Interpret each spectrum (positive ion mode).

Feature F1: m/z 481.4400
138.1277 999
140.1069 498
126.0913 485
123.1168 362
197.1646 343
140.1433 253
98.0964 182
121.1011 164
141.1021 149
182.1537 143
Small ions: 140.1433 C9H18N+, 138.1277 C9H16N+, 123.1168 C9H15+, 121.1011 C9H13+, 98.0964 C6H12N+. Eluted at 2849 s.

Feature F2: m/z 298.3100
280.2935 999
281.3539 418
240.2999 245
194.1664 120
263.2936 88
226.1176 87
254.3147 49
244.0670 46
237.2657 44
Best ion formula, uncertain: C19H40NO+. Much of the strong signal is not assigned to this ion. Eluted at 5157 s.

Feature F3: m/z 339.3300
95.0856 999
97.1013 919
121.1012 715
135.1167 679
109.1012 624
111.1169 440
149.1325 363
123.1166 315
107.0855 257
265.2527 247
Small ions: 135.1167 C10H15+, 123.1166 C9H15+, 121.1012 C9H13+, 111.1169 C8H15+, 109.1012 C8H13+, 107.0855 C8H11+, 97.1013 C7H13+, 95.0856 C7H11+. Eluted at 2789 s.

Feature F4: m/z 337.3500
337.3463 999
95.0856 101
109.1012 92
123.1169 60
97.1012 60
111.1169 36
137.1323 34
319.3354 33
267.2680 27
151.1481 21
Small ions: 137.1323 C10H17+, 123.1169 C9H15+, 111.1169 C8H15+, 109.1012 C8H13+, 97.1012 C7H13+, 95.0856 C7H11+. Eluted at 2794 s.

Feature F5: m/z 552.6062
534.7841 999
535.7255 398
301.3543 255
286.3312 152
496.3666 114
Best ion formula, uncertain: C37H78NO+. Eluted at 3933 s.

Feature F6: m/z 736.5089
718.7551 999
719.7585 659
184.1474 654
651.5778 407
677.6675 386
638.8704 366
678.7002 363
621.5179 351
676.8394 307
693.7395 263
Best ion formula, uncertain: C38H75NO10P+. Much of the strong signal is not assigned to this ion. Eluted at 2452 s.

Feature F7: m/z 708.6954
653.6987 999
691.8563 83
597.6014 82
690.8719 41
Tentative formulas, best first: C49H90NO+, score 0.40. Eluted at 3893 s.

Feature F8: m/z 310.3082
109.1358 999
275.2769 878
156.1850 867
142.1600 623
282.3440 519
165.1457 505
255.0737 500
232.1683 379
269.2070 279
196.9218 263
Best ion formula, uncertain: C20H40NO+. This scan alone may not settle the call. Much of the strong signal is not assigned to this ion. Eluted at 2108 s.

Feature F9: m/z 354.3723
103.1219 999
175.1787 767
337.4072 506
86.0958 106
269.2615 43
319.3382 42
Small ions: 103.1219 C5H15N2+, 86.0958 C5H12N+. Eluted at 2891 s.

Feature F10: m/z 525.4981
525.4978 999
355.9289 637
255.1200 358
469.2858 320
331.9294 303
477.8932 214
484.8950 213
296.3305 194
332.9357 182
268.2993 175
Unassigned. Eluted at 2298 s.

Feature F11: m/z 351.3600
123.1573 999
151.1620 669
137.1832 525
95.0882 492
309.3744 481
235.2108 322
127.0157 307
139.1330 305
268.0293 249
Best ion formula, uncertain: C24H47O+. This scan alone may not settle the call. Much of the strong signal is not assigned to this ion. Eluted at 2311 s.

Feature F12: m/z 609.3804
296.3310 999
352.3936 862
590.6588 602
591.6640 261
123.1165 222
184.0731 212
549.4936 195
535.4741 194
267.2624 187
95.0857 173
Small ions: 123.1165 C9H15+, 95.0857 C7H11+. Eluted at 2907 s.

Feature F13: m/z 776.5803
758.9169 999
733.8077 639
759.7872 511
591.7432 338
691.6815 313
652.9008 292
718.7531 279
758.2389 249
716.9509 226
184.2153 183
The ion is C42H83NO9P+. This scan alone may not settle the call. Eluted at 5065 s.

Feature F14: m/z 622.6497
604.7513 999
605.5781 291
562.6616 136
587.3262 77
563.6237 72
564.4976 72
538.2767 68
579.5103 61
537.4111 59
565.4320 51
Best ion formula, uncertain: C41H84NO2+. This scan alone may not settle the call. Eluted at 5062 s.

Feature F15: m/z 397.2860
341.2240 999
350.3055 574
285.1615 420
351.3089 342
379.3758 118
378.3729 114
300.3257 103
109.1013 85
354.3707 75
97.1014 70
Losses from the precursor: C4H8 to 341.2240. Small ions: 109.1013 C8H13+, 97.1014 C7H13+. Eluted at 2764 s.

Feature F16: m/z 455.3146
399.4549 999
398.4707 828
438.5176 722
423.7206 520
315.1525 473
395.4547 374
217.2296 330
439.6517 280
Best ion formula, uncertain: C27H44NaO4+. This ion alone may not settle the call. Eluted at 2613 s.

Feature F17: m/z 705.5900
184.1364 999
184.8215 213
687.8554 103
Best ion formula, uncertain: C39H82N2O6P+. Confidence 0.68. Eluted at 3244 s.

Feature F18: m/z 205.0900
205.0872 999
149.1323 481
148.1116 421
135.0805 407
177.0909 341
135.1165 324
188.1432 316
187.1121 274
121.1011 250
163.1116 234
Unassigned. Eluted at 2195 s.

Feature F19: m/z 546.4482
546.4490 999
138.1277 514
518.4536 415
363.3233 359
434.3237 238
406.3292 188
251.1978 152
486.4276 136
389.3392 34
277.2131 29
Losses from the precursor: CO to 518.4536, C2H4O2 to 486.4276. Small ions: 138.1277 C9H16N+. Eluted at 2877 s.

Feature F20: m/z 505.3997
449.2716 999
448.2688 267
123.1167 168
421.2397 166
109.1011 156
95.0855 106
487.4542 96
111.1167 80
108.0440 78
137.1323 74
Small ions: 137.1323 C10H17+, 123.1167 C9H15+, 111.1167 C8H15+, 109.1011 C8H13+, 95.0855 C7H11+. Eluted at 2784 s.

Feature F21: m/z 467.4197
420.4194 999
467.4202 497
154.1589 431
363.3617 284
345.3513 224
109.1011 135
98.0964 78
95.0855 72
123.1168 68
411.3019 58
Tentative formulas, best first: C28H55N2O3+, score 0.63. If right, neutral C28H54N2O3, [M+H]+. Assuming C28H55N2O3+: main product ions: 363.3617 C25H47O+, 345.3513 C25H45+, 154.1589 C10H20N+, 123.1168 C9H15+, 109.1011 C8H13+, 98.0964 C6H12N+, 95.0855 C7H11+. Eluted at 2219 s.

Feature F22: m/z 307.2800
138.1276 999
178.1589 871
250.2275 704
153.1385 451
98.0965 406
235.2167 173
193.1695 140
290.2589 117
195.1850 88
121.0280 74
Small ions: 98.0965 C6H12N+. Eluted at 5350 s.

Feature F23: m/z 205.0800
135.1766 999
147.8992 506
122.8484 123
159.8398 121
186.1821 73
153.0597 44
Best ion formula, uncertain: C6H10N6NaO+. Much of the strong signal is not assigned to this ion. Eluted at 2129 s.

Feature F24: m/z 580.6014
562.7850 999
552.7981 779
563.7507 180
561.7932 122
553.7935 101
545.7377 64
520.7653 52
The ion is C38H78NO2+. This scan alone may not settle the call. Eluted at 3959 s.

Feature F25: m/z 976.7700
608.5685 999
609.5312 773
607.5906 366
309.3386 192
552.4913 175
281.2897 171
553.4949 120 C38H65O2+
551.4725 77
Best ion formula, uncertain: C58H107NO8P+. Confidence 0.51. Eluted at 3300 s.

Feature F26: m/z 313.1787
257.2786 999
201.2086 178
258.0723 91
The ion is C20H25O3+. This scan alone may not settle the call. Much of the strong signal is not assigned to this ion. Eluted at 2103 s.

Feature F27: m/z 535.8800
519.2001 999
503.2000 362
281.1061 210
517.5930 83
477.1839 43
Reads as siloxane background ion. This scan alone may not settle the call. Confidence 0.93. Eluted at 5205 s.

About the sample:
Organism: Homo sapiens
MS platform: LTQ Orbitrap Velos
Study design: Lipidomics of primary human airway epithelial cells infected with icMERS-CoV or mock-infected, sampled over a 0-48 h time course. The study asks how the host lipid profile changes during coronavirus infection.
Sample metadata: method: lipidomics LC-MS/MS positive mode, HSS T3 column, LTQ Orbitrap Velos; time: 36 h; treatment: icMERS-CoV infection; material: primary human airway epithelial cells
Project: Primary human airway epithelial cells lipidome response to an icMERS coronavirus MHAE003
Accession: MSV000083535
